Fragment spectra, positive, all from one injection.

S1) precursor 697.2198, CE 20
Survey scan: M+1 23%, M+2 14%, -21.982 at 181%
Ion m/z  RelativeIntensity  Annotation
158.911  11
166.010  15  C5H5NNaO4+
194.045  16  C9H8NO4+
203.150  13  C11H20N2Na+
222.078  11
232.067  11
233.109  8
244.080  13
244.161  11
245.943  8
254.989  9
264.002  11
293.999  11
314.138  11
332.084  17
339.124  14
356.077  16
363.087  15
363.105  14
365.106  9
369.933  5
373.186  19
384.148  12
404.087  14
406.125  100  C14H25NNaO11+
407.130  28
407.955  8  C7H6NO19+
408.135  9
420.025  9
466.038  9  C13H17NNaO16+
469.928  10
484.104  11
485.094  10  C13H25O19+
599.097  11
611.122  7
697.221  78  precursor
Assignment: Best ion formula, uncertain: C25H42N2NaO19+. (p = 0.55). Elutes at 1.5 min.
Chance of each structure for C25H42N2O19 [M+Na]+: Adgggg, CC(=O)NC1C(O)CC(OC2C(O)C(CO)OC(OC3C(O)C(CO)OC(O)C3NC(C)=O)C2O)(C(=O)O)OC1C(O)C(O)CO: 0.10; CC(=O)NC(C=O)C(O)C(OC1OC(COC2(C(=O)O)CC(O)C(NC(C)=O)C(C(O)C(O)CO)O2)C(O)C(O)C1O)C(O)CO: 0.04; other: 0.86

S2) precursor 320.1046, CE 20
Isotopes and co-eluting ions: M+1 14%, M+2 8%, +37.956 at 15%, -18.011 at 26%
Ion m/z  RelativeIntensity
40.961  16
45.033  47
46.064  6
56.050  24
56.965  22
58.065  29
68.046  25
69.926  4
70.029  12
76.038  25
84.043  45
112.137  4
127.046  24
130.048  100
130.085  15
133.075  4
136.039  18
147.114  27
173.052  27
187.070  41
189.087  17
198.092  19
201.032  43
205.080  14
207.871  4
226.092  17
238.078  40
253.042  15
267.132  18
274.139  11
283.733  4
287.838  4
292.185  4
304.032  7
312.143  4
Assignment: Small ions: 76.038 C2H6NO2+, 70.029 C3H4NO+, 58.065 C3H8N+, 56.050 C3H6N+, 46.064 C2H8N+, 45.033 C2H5O+. No confident formula. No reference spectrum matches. Elutes at 1.5 min.

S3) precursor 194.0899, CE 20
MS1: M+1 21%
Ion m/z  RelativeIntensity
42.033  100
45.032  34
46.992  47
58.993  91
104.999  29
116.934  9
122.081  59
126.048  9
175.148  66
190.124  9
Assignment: Best ion formula, uncertain: C9H12N3O2+. This ion alone may not settle the call. Elutes at 1.5 min.

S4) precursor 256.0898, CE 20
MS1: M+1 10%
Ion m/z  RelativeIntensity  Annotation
41.038  23  C3H5+
44.049  11  C2H6N+
45.033  73  C2H5O+
45.039  16
54.034  13  C3H4N+
54.041  23
55.024  22
55.054  47  C4H7+
56.049  61  C3H6N+
57.053  26
58.064  25  C3H8N+
59.071  46
61.039  39
69.033  24  C4H5O+
76.075  21  C3H10NO+
77.078  9
83.061  33  C4H7N2+
84.044  18  C4H6NO+
96.044  36  C5H6NO+
107.060  14  C6H7N2+
109.074  28  C6H9N2+
110.069  100  C5H8N3+
123.053  20
124.039  23  C6H6NO2+
130.086  29  C6H12NO2+
131.080  25  C5H11N2O2+
135.051  12
139.048  22  C6H7N2O2+
147.110  10
149.011  38
149.022  21  C8H5O3+
154.942  22
156.084  29
210.038  15  C9H8NO5+
210.086  28  C9H12N3O3+
241.113  15
Assignment: Ion formula C10H14N3O5+; adduct and structure open. A better scan would help confirm this. (p = 0.91). Elutes at 1.5 min.

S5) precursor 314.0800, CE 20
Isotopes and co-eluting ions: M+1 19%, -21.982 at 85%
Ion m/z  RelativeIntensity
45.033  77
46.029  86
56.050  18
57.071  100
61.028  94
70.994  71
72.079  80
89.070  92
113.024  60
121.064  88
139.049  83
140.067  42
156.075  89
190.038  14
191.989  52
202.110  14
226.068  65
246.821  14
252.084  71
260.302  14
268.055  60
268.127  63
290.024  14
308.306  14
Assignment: Small ions: 113.024 C5H5O3+, 89.070 C3H9N2O+, 72.079 C4H10N+, 61.028 C2H5O2+, 57.071 C4H9+, 56.050 C3H6N+, 45.033 C2H5O+. No confident formula. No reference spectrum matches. Elutes at 1.5 min.

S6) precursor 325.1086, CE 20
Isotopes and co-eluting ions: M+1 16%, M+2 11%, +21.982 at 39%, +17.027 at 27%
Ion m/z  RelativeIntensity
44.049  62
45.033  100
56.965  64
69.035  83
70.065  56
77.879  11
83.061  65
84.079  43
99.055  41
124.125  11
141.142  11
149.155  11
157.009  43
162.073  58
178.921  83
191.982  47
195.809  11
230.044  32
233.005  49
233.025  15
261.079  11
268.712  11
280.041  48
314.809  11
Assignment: Small ions: 99.055 C4H7N2O+, 84.079 C5H10N+, 83.061 C4H7N2+, 70.065 C4H8N+, 45.033 C2H5O+, 44.049 C2H6N+. Commonly read as 84.079 (lysine or pipecolate immonium), 70.065 (proline immonium), though other structures fit. No confident formula. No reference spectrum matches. Elutes at 1.5 min.

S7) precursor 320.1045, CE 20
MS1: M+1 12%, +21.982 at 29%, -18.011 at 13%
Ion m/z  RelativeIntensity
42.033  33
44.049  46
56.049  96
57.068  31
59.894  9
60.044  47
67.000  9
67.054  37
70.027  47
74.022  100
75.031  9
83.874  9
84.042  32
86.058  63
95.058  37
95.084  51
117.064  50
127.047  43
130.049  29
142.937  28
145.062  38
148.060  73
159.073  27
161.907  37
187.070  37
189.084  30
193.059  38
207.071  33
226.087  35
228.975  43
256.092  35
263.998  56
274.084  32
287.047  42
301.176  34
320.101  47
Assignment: Small ions: 86.058 C4H8NO+, 74.022 C2H4NO2+, 70.027 C3H4NO+, 60.044 C2H6NO+, 57.068 C4H9+, 56.049 C3H6N+, 44.049 C2H6N+, 42.033 C2H4N+. No confident formula. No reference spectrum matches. Elutes at 1.5 min.

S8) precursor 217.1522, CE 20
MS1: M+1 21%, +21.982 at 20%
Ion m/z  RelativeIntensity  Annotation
41.040  21  C3H5+
42.034  24  C2H4N+
42.043  30
43.031  31
46.068  33
58.064  27  C3H8N+
60.050  25
67.053  28  C5H7+
70.064  24  C4H8N+
76.074  24  C3H10NO+
84.081  38  C5H10N+
92.052  5
93.067  33
117.020  34
127.121  29  C7H15N2+
130.085  22  C6H12NO2+
140.031  28
145.917  5
164.108  16  C10H14NO+
175.141  79  C8H19N2O2+
199.104  23
217.153  100  precursor
Assignment: [M+H]+ of C10H20N2O3; best candidate, uncertain: N2-acetyl,N6,N6-dimethyllysine, CC(=O)NC(CCCCN(C)C)C(=O)O. Class: Carboxylic acids and derivatives. A better scan would help confirm this. (p = 0.66). Elutes at 1.5 min.
Chance of each structure for C10H20N2O3 [M+H]+: N2-acetyl,N6,N6-dimethyllysine, CC(=O)NC(CCCCN(C)C)C(=O)O: 0.66; other: 0.34

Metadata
Organism or sample type: Homo sapiens
MS platform: Bruker TIMS tof MS
Extract: FASP filtrate
Material: urine
This injection: factor: Metabolite peak Area; sample source: Urine; chromatography: Reversed phase; Bruker Intensity Solo 1.8 C18-2 (2.1 × 100 mm 1.8 μm 90 Å)
Project: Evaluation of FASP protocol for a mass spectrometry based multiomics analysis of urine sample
